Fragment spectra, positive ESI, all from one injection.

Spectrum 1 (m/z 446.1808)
76.040[199] = C2H6NO2+, 101.060[126] = C5H9O2+, 103.040[143] = C4H7O3+, 105.071[153] = C8H9+, 121.065[281] = C8H9O+, 134.118[605] = C6H16NO2+, 135.081[429] = C9H11O+, 145.101[118] = C11H13+, 157.101[124] = C12H13+, 158.081[109] = C7H12NO3+, 159.117[182] = C12H15+, 183.117[111] = C14H15+, 185.133[211] = C14H17+, 209.133[172] = C16H17+, 211.112[277] = C15H15O+, 212.120[167] = C15H16O+•, 213.127[129] = C15H17O+, 227.143[261] = C16H19O+, 239.106[128] = C16H15O2+, 253.122[217] = C17H17O2+, 255.103[128] = C16H15O3+, 271.097[138] = C16H15O4+, 281.117[169], 319.242[275], 327.050[642], 334.143[166] = C18H22O6+•, 335.237[262], 337.252[572], 352.154[1000] = C21H22NO4+ (loss of C2H6O4), 353.159[186], 353.248[264], 355.262[116], 362.138[167] = C19H22O7+•, 370.165[254] = C21H24NO5+ (loss of C2H4O3), 380.151[197] = C22H22NO5+ (loss of CH6O3), 412.284[395]
Annotation: Tentative composition C23H28NO8+. RT = 8.1 min

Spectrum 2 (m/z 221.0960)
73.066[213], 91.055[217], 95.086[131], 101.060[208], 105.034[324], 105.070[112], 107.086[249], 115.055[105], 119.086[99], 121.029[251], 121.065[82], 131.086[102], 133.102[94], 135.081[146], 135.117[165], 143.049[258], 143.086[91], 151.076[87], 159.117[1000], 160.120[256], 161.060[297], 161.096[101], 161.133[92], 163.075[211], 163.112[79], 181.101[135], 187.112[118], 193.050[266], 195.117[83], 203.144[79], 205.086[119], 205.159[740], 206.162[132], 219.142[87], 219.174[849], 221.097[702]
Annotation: Tentative composition C16H13O+. The call may need more than this one scan. Some main peaks are unassigned, so the spectrum may be mixed. RT = 8.1 min

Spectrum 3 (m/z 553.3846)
76.040[97] = C2H6NO2+, 114.055[132] = C5H8NO2+, 130.087[178] = C6H12NO2+, 158.082[69] = C7H12NO3+, 162.076[328] = C6H12NO4+, 209.133[129] = C16H17+, 213.164[110] = C16H21+, 227.143[198] = C16H19O+, 244.118[83] = C11H18NO5+, 317.227[162], 319.242[393], 335.237[777], 336.240[232], 337.253[1000], 338.256[157], 353.247[149], 366.279[89], 394.274[132] = C23H38O5+•, 410.269[312] = C23H38O6+•, 411.272[92], 412.284[457] = C23H40O6+•, 428.280[184] = C23H40O7+•, 464.316[709] = C30H42NO3+ (loss of H11NO4), 465.319[234], 466.331[653], 482.326[871] = C30H44NO4+ (loss of H9NO3), 483.330[372], 484.341[652] = C27H48O7+•, 498.322[274], 499.325[113], 500.337[787], 501.341[275], 502.352[264], 518.348[899] = C30H48NO6+ (loss of H2O + NH3), 519.351[325], 520.362[406]
Annotation: Likely formula C30H49NO7 ([M+NH4]+, ion C30H53N2O7+). Class: Steroids and steroid derivatives. RT = 8.1 min

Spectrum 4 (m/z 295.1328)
73.066[36], 79.055[38], 81.071[63] = C6H9+, 83.050[41] = C5H7O+, 93.071[69] = C7H9+, 95.086[49] = C7H11+, 105.071[81] = C8H9+, 107.086[44] = C8H11+, 109.102[36], 111.045[84] = C6H7O2+, 115.055[39], 129.070[44] = C10H9+, 131.086[45] = C10H11+, 135.081[47] = C9H11O+, 143.050[62] = C10H7O+, 143.086[68] = C11H11+, 155.086[36], 157.101[70] = C12H13+, 179.086[62] = C14H11+, 181.101[123] = C14H13+, 185.096[1000] = C13H13O+, 186.100[157], 187.076[55] = C12H11O2+, 187.113[58] = C13H15O+, 193.102[179] = C15H13+, 194.106[36], 195.117[74] = C15H15+, 221.133[53] = C17H17+ (loss of C2H2O3), 223.148[89] = C17H19+ (loss of C2O3), 249.127[89] = C18H17O+ (loss of CH2O2), 251.142[333], 251.163[45], 252.145[73], 267.138[112] = C18H19O2+ (loss of CO), 277.217[56], 295.133[615] = C19H19O3+ precursor
Annotation: Likely formula C19H22O5 ([M+H-2H2O]+, ion C19H19O3+). Class: Prenol lipids. RT = 8.2 min

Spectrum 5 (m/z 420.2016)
101.060[121] = C5H9O2+, 105.071[198] = C8H9+, 115.076[99] = C6H11O2+, 117.055[113] = C5H9O3+, 135.081[135] = C9H11O+, 157.102[145] = C12H13+, 159.117[82] = C12H15+, 165.091[384] = C10H13O2+, 167.070[85] = C9H11O3+, 173.096[105] = C12H13O+, 185.097[116] = C13H13O+, 185.133[210] = C14H17+, 187.148[278] = C14H19+, 200.055[86] = C8H10NO5+, 209.134[108] = C16H17+, 211.149[102] = C16H19+, 213.128[739] = C15H17O+, 214.131[156], 215.143[241] = C15H19O+, 227.143[141] = C16H19O+, 237.128[273] = C17H17O+, 241.122[1000] = C16H17O2+, 242.126[157], 253.122[108] = C17H17O2+, 255.138[379] = C17H19O2+, 265.122[108], 273.148[231] = C17H21O3+, 283.133[375] = C18H19O3+, 299.164[178] = C19H23O3+, 315.158[137], 331.082[105], 333.221[83], 351.232[468], 369.242[973], 378.168[92], 387.251[150]
Annotation: Tentative composition C22H30NO7+. RT = 8.2 min

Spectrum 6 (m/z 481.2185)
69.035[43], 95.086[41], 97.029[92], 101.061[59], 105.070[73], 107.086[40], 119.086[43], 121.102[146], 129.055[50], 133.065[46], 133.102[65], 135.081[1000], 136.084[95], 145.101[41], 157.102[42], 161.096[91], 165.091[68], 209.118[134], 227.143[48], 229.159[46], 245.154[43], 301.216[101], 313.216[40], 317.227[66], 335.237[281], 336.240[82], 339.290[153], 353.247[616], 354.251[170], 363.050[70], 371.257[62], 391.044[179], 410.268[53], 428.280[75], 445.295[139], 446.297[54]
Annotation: Fragments with one fitting formula: 135.081 C9H11O+, 133.102 C10H13+, 129.055 C6H9O3+, 121.102 C9H13+, 105.070 C8H9+, 101.061 C5H9O2+, 97.029 C5H5O2+. Formula: undetermined. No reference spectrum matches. RT = 8.2 min

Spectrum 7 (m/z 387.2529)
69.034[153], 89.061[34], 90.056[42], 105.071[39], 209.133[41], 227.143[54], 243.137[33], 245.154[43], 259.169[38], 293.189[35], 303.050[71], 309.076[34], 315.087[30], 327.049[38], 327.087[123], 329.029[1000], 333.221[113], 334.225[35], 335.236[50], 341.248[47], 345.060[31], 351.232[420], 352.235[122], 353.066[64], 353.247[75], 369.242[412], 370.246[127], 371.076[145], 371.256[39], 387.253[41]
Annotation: Tentative composition C24H35O4+. This ion alone may not settle the call. Some main peaks are unassigned, so the spectrum may be mixed. RT = 8.2 min

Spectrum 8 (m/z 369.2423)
69.034[211] = C4H5O+, 81.071[38], 95.086[41] = C7H11+, 101.060[44] = C5H9O2+, 105.071[117] = C8H9+, 115.076[44] = C6H11O2+, 127.039[131] = C6H7O3+, 149.097[38], 153.018[130], 157.101[136] = C12H13+, 169.050[43], 169.101[40] = C13H13+, 175.112[44] = C12H15O+, 197.133[57] = C15H17+, 209.133[90] = C16H17+, 225.127[52] = C16H17O+, 227.143[164] = C16H19O+, 241.159[43] = C17H21O+, 275.180[66] = C21H23+ (loss of C3H10O3), 281.191[138] = C20H25O+ (loss of C4H8O2), 293.190[114] = C21H25O+ (loss of C3H8O2), 295.061[41], 315.212[53] = C24H27+ (loss of 3 H2O), 323.237[37], 325.072[72], 327.050[94], 327.087[74], 329.029[1000], 333.221[289] = C24H29O+ (loss of 2 H2O), 334.225[73], 351.232[784] = C24H31O2+ (loss of H2O), 352.235[216], 353.066[65], 353.103[39], 353.247[90], 369.242[548] = C24H33O3+ precursor
Annotation: Ion formula C24H33O3+; adduct and structure open. RT = 8.2 min

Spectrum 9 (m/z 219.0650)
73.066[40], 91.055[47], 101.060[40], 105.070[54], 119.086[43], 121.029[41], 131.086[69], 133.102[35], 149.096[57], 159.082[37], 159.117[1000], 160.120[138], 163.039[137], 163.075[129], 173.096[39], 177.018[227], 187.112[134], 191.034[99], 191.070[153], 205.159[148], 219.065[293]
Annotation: Tentative composition C12H11O4+. Some main peaks are unassigned, so the spectrum may be mixed. RT = 8.2 min

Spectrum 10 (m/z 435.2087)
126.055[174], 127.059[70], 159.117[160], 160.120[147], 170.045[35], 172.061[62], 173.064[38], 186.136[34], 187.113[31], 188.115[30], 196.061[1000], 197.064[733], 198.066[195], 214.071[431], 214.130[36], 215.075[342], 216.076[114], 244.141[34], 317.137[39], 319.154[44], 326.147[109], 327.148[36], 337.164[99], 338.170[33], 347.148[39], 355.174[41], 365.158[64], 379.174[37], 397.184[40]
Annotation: Fragments with one fitting formula: 159.117 C12H15+, 126.055 C6H8NO2+. Formula: undetermined. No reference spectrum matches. RT = 8.3 min

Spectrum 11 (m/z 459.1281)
139.076[113] = C8H11O2+, 151.039[45] = C8H7O3+, 165.055[1000] = C9H9O3+, 166.058[102], 233.045[42] = C12H9O5+, 249.075[39], 325.071[36], 325.107[202], 326.111[43], 333.220[31], 351.232[72], 353.102[55] = C20H17O6+, 369.242[43], 421.055[30], 457.305[68]
Annotation: Likely formula C23H22O10 ([M+H]+, ion C23H23O10+). RT = 8.3 min

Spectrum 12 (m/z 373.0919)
301.107[51], 311.055[31], 313.071[1000] = C17H13O6+ (loss of C2H4O2), 314.074[204], 329.065[151] = C17H13O7+ (loss of C2H4O), 330.069[76]
Annotation: Likely formula C19H16O8 ([M+H]+, ion C19H17O8+). RT = 8.3 min

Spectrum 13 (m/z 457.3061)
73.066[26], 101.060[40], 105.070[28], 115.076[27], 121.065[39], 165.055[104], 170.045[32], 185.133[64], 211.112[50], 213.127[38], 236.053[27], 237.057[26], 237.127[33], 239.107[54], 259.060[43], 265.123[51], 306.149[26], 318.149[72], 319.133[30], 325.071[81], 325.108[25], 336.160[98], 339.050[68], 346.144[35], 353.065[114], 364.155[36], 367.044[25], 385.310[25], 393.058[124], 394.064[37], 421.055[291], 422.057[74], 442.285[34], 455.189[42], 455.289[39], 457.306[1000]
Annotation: Fragments with one fitting formula: 121.065 C8H9O+, 115.076 C6H11O2+, 105.070 C8H9+, 101.060 C5H9O2+, 73.066 C4H9O+. Formula: undetermined. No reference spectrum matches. RT = 8.4 min

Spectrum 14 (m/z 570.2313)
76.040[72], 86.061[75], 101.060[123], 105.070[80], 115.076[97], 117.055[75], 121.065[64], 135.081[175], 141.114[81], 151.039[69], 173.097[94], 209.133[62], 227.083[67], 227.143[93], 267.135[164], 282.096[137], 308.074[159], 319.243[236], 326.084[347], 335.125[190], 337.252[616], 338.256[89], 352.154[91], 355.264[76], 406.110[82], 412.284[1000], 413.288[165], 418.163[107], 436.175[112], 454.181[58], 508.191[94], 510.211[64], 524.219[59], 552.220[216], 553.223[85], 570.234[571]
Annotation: Fragments with one fitting formula: 141.114 C6H13N4+, 135.081 C9H11O+, 117.055 C5H9O3+, 115.076 C6H11O2+, 105.070 C8H9+, 101.060 C5H9O2+, 86.061 C4H8NO+, 76.040 C2H6NO2+. Formula: undetermined. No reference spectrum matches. RT = 8.4 min

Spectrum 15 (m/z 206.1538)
57.071[215] = C4H9+, 85.066[85] = C5H9O+, 87.045[325], 105.071[669] = C8H9+, 106.074[59], 115.964[52], 122.097[1000] = C8H12N+ (loss of C5H8O), 123.100[91], 206.154[619] = C13H20NO+ precursor
Annotation: Likely formula C13H19NO ([M+H]+, ion C13H20NO+). The call may need more than this one scan. RT = 8.5 min.
Chance of each structure for C13H19NO [M+H]+: 3-methyl-n-(2-phenylethyl)butanamide, CC(C)CC(=O)NCCc1ccccc1: 9% | N-(2-phenylethyl)pentanamide, CCCCC(=O)NCCc1ccccc1: 5% | something else: 86%

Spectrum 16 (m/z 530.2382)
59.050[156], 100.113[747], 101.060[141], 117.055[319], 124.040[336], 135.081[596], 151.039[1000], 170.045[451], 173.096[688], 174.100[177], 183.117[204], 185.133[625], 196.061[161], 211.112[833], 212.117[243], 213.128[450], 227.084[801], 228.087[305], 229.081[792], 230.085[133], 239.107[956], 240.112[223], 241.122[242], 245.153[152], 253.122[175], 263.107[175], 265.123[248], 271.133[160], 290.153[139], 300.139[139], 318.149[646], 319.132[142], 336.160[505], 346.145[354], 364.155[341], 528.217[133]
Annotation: Fragments with one fitting formula: 135.081 C9H11O+, 124.040 C6H6NO2+, 117.055 C5H9O3+, 101.060 C5H9O2+, 100.113 C6H14N+. Formula: undetermined. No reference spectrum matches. RT = 8.5 min

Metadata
Sample origin: Fusarium fujikuroi
Mass spectrometer: Q Exactive
Study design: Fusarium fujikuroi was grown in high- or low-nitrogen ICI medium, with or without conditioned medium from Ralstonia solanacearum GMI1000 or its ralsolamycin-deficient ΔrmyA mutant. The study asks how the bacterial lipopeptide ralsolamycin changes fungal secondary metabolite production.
This injection: medium: low-nitrogen ICI medium (6 mM NH4NO3); material: culture extract; treatment: conditioned medium of R. solanacearum ΔrmyA mutant (no ralsolamycin)
Project: Fusarium
